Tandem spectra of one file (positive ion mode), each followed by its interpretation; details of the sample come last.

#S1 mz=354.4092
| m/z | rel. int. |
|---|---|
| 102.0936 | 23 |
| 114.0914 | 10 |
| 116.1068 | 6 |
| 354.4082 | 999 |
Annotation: Best ion formula, uncertain: C24H52N+. It comes off at 542 s.

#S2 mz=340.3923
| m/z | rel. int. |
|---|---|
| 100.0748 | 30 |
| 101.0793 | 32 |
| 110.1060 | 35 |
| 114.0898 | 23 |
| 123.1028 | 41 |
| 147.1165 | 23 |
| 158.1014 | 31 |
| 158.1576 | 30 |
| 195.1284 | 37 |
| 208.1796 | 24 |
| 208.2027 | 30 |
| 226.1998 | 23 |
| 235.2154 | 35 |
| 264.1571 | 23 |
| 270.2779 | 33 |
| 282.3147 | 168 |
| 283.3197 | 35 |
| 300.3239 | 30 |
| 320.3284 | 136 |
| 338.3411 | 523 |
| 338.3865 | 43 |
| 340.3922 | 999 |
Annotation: Best ion formula, uncertain: C23H50N+. A better scan would help confirm this. It comes off at 542 s.

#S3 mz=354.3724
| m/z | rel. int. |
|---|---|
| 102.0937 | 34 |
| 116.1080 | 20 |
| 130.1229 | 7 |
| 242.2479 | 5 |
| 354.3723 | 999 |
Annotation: Likely formula C23H47NO ([M+H]+, ion C23H48NO+). It comes off at 543 s.

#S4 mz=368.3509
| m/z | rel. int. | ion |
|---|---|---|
| 101.0612 | 35 |  |
| 282.3155 | 999 | C19H40N+ |
| 283.3180 | 206 |  |
| 284.2897 | 33 |  |
| 308.3305 | 33 |  |
| 312.3188 | 51 |  |
| 326.3424 | 253 | C21H44NO+ |
| 327.3413 | 70 |  |
| 368.3525 | 42 | C23H46NO2+ precursor |
Annotation: Best ion formula, uncertain: C23H46NO2+. A better scan would help confirm this. It comes off at 543 s.

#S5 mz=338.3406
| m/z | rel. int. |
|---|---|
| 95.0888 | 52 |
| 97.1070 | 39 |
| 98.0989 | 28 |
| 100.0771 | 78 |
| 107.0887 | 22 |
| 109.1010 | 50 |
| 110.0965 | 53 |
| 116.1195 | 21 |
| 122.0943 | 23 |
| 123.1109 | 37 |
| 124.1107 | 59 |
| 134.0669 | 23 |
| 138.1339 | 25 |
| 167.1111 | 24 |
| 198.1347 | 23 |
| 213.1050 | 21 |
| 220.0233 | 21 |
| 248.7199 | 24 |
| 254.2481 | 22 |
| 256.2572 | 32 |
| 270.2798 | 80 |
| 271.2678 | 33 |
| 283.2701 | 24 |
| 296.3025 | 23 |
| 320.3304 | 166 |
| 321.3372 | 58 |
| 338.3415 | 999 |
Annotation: The ion is C22H44NO+. A better scan would help confirm this. It comes off at 543 s.

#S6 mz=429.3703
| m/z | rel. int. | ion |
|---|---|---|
| 119.0866 | 51 | C9H11+ |
| 121.1007 | 51 | C9H13+ |
| 125.0551 | 44 |  |
| 137.0962 | 96 | C9H13O+ |
| 145.1052 | 48 |  |
| 148.1210 | 46 |  |
| 149.0959 | 124 | C10H13O+ |
| 159.1127 | 56 |  |
| 163.0816 | 143 |  |
| 163.1117 | 154 | C11H15O+ |
| 165.0912 | 999 | C10H13O2+ |
| 166.0968 | 101 |  |
| 173.1358 | 76 |  |
| 175.1140 | 57 |  |
| 177.0926 | 281 |  |
| 178.0945 | 84 |  |
| 187.1493 | 102 | C14H19+ |
| 191.1071 | 245 | C12H15O2+ |
| 201.1301 | 84 |  |
| 205.1222 | 340 | C13H17O2+ |
| 206.1207 | 60 |  |
| 219.1425 | 84 |  |
| 233.1424 | 48 |  |
| 249.1144 | 54 |  |
| 265.1599 | 43 |  |
| 345.2787 | 45 | C23H37O2+ |
| 409.4534 | 44 |  |
| 426.4650 | 45 |  |
Annotation: Best ion formula, uncertain: C29H49O2+. It comes off at 545 s.

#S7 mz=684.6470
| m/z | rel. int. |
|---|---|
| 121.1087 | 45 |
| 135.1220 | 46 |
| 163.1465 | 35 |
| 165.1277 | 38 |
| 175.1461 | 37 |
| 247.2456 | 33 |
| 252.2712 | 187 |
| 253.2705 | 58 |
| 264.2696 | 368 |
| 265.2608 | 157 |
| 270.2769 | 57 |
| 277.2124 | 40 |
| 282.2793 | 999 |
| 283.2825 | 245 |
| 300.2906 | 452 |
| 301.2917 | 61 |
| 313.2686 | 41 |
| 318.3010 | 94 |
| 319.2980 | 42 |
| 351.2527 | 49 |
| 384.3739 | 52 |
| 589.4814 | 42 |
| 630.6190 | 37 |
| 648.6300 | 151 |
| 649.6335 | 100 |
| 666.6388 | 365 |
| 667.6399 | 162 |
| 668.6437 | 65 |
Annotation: Mass differences fit H2O to 666.6388, 2 H2O to 648.6300. Formula candidates: C42H86NO5+ 0.91. The first would be C42H85NO5 as [M+H]+. Assuming C42H86NO5+: fragment formulas: 666.6388 C42H84NO4+, 648.6300 C42H82NO3+, 318.3010 C18H40NO3+, 300.2906 C18H38NO2+, 282.2793 C18H36NO+, 264.2696 C18H34N+. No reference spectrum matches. It comes off at 546 s.

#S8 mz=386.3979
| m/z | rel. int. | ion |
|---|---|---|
| 282.3139 | 779 |  |
| 283.3193 | 175 |  |
| 284.3303 | 999 | C19H42N+ |
| 285.3340 | 125 |  |
| 296.3240 | 33 |  |
| 300.3274 | 691 | C19H42NO+ |
| 301.3275 | 184 |  |
| 323.3264 | 31 |  |
| 338.3816 | 47 |  |
| 368.3853 | 188 |  |
| 369.3925 | 79 |  |
Annotation: Best ion formula, uncertain: C24H52NO2+. Another ion of the same compound would help confirm this. It comes off at 561 s.

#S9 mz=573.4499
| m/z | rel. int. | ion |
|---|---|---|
| 109.1091 | 39 |  |
| 111.1165 | 39 | C8H15+ |
| 137.1396 | 47 |  |
| 159.1381 | 40 | C9H19O2+ |
| 175.1475 | 37 | C13H19+ |
| 195.1208 | 34 |  |
| 199.1481 | 54 | C15H19+ |
| 221.1231 | 36 |  |
| 231.1781 | 36 |  |
| 283.2610 | 32 |  |
| 317.2077 | 688 | C18H30NaO3+ |
| 318.2101 | 170 |  |
| 326.3796 | 62 |  |
| 528.9988 | 34 |  |
| 573.4474 | 999 | C34H62NaO5+ precursor |
Annotation: Likely formula C34H62O5 ([M+Na]+, ion C34H62NaO5+). It comes off at 563 s.
Ranked candidates for C34H62O5 [M+Na]+: CCCCCCCCCCCCCCCC(=O)OC1C=CC(=O)OC(CCCCC)CCCCCC(O)CC1 (in silico): 0.05 | CCCCCCCCCCCCCCCC(=O)OC1C=CC(=O)OC(C)CCCCCCCCCCCC1O (in silico): 0.04 | CCCCCC=CC1OC1C(CCCCCCCC(=O)O)OC(=O)CCCCCCCCCCCCCCC (in silico): 0.03 | other: 0.88

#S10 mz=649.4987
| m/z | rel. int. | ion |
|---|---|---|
| 207.0999 | 72 | C10H16NaO3+ |
| 263.1270 | 119 |  |
| 313.2755 | 38 |  |
| 328.3564 | 32 |  |
| 519.3640 | 999 | C29H52NaO6+ |
| 520.3712 | 311 |  |
| 521.3710 | 53 |  |
| 631.4847 | 46 |  |
| 647.7271 | 44 |  |
| 649.4918 | 88 |  |
Annotation: Best ion formula, uncertain: C37H70NaO7+. A better scan would help confirm this. It comes off at 566 s.

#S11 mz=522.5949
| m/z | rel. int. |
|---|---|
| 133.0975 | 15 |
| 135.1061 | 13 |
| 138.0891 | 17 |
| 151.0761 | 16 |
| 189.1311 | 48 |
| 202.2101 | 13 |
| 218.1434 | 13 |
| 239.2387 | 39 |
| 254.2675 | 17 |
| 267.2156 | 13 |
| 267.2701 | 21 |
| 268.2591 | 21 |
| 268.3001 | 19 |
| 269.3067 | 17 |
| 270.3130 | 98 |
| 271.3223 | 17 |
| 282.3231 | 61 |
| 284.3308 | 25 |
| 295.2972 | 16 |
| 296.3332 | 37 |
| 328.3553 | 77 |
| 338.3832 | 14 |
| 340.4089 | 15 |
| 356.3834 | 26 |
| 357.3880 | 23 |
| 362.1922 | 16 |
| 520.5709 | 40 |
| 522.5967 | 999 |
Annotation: The ion is C36H76N+. A better scan would help confirm this. It comes off at 566 s.

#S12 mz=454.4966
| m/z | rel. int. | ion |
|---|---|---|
| 282.3153 | 108 | C19H40N+ |
| 300.3261 | 999 | C19H42NO+ |
| 301.3289 | 148 |  |
| 339.3925 | 30 |  |
| 452.5199 | 90 |  |
Annotation: Best ion formula, uncertain: C30H64NO+. It comes off at 567 s.

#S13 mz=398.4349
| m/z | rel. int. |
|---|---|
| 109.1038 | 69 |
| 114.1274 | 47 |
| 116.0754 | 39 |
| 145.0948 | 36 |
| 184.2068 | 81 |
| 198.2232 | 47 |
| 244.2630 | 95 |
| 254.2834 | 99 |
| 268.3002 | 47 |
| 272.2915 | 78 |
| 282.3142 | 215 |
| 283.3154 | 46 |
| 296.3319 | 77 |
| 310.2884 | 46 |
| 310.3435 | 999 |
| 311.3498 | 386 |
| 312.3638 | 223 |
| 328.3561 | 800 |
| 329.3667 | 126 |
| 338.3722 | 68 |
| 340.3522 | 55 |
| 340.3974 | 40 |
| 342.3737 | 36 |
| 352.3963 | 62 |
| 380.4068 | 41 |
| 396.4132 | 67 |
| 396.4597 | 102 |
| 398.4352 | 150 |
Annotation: Best ion formula, uncertain: C26H56NO+. A better scan would help confirm this. It comes off at 571 s.

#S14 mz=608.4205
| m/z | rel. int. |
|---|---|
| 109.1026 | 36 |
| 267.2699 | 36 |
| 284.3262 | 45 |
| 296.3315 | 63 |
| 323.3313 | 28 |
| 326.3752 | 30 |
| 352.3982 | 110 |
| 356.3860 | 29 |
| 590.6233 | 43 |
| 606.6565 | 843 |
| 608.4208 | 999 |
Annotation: Best ion formula, uncertain: C36H60NNaO3P+. Another ion of the same compound would help confirm this. It comes off at 581 s.

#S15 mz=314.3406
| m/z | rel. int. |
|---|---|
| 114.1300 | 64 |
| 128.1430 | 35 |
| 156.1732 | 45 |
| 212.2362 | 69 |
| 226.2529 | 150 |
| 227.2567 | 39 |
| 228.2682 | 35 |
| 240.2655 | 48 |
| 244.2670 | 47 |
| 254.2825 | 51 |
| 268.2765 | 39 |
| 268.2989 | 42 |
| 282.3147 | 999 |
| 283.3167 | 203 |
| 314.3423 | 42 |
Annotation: Mass differences fit CH4O to 282.3147. Formula candidates: C20H44NO+ 0.55. The first would be C20H43NO as [M+H]+. Assuming C20H44NO+: main product ions: 282.3147 C19H40N+, 268.2989 C18H38N+, 226.2529 C15H32N+. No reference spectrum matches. It comes off at 585 s.

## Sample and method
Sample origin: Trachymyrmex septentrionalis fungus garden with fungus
Instrument: maXis
Material: fungus garden
Strain: JKS1884
Extract: dichloromethane-methanol 2:1
Method: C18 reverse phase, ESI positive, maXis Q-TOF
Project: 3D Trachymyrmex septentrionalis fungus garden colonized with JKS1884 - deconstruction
